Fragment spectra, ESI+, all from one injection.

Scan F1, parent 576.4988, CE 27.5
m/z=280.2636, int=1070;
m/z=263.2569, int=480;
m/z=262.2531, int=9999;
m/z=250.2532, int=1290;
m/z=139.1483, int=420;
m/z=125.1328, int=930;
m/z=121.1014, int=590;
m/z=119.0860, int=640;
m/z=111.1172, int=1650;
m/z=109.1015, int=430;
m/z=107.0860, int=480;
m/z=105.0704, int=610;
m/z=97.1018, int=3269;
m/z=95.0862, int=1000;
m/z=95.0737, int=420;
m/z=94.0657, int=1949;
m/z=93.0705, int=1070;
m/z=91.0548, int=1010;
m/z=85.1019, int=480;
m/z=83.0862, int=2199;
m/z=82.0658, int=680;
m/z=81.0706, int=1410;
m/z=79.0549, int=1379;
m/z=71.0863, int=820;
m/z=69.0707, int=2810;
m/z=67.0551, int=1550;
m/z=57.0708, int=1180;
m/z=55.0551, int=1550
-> A weak lead: Cer 36:3;O4, C36H67NO5, [M+H-H2O]+. Estimated probability 0.55.
Peak formulas, by exact mass: 280.2636 = C18H34NO+ | 262.2531 = C18H32N+ | 250.2532 = C17H32N+ | 139.1483 = C10H19+ | 125.1328 = C9H17+ | 121.1014 = C9H13+ | 119.0860 = C9H11+ | 111.1172 = C8H15+ | 109.1015 = C8H13+ | 107.0860 = C8H11+ | 105.0704 = C8H9+ | 97.1018 = C7H13+ | 95.0862 = C7H11+ | 94.0657 = C6H8N+ | 93.0705 = C7H9+ | 91.0548 = C7H7+ | 85.1019 = C6H13+ | 83.0862 = C6H11+ | 82.0658 = C5H8N+ | 81.0706 = C6H9+ | 79.0549 = C6H7+ | 71.0863 = C5H11+ | 69.0707 = C5H9+ | 67.0551 = C5H7+ | 57.0708 = C4H9+ | 55.0551 = C4H7+

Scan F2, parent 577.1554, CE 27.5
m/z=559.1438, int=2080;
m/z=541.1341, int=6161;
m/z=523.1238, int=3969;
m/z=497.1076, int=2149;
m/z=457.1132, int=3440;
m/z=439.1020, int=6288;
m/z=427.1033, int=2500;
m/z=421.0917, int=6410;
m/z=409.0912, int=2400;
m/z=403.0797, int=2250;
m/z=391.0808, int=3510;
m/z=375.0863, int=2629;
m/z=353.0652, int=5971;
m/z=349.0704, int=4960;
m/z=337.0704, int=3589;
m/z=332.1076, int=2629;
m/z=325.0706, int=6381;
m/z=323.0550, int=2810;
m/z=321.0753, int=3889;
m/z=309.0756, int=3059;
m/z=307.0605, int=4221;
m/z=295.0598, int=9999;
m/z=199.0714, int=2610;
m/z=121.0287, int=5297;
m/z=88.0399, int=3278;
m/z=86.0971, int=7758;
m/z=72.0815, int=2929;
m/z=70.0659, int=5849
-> Neutral losses: 2 H2O to 541.1341, 3 H2O to 523.1238. Small ions: 88.0399 C3H6NO2+, 86.0971 C5H12N+.

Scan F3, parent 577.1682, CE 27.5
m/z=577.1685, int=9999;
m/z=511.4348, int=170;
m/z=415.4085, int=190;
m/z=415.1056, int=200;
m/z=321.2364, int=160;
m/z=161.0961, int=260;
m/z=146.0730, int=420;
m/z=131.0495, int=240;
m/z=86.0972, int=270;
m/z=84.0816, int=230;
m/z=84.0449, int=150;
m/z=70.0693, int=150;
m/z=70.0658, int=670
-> Small ions: 84.0449 C4H6NO+, 70.0658 C4H8N+.
